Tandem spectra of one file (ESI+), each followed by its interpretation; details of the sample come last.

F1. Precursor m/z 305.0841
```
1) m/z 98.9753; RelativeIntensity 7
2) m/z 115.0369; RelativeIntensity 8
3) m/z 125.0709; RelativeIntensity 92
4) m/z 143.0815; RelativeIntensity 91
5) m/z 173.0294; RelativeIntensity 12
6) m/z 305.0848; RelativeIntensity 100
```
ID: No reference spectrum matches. No formula scored well. By mass alone: 143.0815 C6H11N2O2+, 125.0709 C6H9N2O+. RT 0.4 min.

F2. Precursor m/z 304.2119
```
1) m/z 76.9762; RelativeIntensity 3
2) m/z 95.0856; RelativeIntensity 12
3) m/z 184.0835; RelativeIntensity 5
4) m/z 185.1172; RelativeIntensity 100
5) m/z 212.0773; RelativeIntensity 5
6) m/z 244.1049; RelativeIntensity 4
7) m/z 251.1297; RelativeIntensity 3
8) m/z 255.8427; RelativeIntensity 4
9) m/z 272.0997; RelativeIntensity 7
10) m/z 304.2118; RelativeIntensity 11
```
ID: Tentative composition C15H30NO5+. RT 2.1 min.
Peak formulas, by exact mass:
- 95.0856 C7H11+
- 185.1172 C10H17O3+ (loss of C5H13NO2)
- 304.2118 C15H30NO5+ precursor

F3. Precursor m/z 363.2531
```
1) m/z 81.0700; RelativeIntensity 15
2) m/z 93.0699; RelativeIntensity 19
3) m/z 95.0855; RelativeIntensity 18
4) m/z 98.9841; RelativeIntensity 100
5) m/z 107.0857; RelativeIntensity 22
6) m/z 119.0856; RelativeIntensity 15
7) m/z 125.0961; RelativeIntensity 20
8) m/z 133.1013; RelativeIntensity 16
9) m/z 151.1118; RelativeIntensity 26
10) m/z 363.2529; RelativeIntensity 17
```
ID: The ion is C22H35O4+. RT 5.2 min.
Peak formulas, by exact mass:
- 81.0700 C6H9+
- 93.0699 C7H9+
- 95.0855 C7H11+
- 107.0857 C8H11+
- 119.0856 C9H11+
- 125.0961 C8H13O+
- 133.1013 C10H13+
- 151.1118 C10H15O+
- 363.2529 C22H35O4+ precursor

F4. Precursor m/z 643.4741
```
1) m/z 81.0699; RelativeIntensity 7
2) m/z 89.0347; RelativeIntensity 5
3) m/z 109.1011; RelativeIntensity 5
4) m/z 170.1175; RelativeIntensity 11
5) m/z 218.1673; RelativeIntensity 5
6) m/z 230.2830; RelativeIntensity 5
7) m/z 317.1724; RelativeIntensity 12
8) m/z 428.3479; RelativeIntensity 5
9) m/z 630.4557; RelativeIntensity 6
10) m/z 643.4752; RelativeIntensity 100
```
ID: C34H68NaO9+; most likely C34H68O9 as [M+Na]+. No structure assigned. Likely class: Organooxygen compounds. Another ion of the same compound would help confirm this. RT 8.0 min.
Peak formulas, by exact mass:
- 81.0699 C6H9+
- 109.1011 C8H13+
- 218.1673 C15H22O+•
- 643.4752 C34H68NaO9+ precursor

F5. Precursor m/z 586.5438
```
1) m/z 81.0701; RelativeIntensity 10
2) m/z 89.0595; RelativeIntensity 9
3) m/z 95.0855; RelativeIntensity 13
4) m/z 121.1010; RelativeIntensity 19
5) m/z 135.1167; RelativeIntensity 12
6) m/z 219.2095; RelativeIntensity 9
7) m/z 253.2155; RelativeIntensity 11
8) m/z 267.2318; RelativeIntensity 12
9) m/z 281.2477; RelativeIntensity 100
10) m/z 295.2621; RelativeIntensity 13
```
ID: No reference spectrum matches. No formula scored well. By mass alone: 135.1167 C10H15+, 121.1010 C9H13+, 95.0855 C7H11+, 89.0595 C4H9O2+, 81.0701 C6H9+. RT 9.2 min.

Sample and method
Organism listed for the study: Homo sapiens
Mass spectrometer: Q Exactive
Material: surface swab
Setting: house
Extract: ethanol
Title: Homechem LCMS data
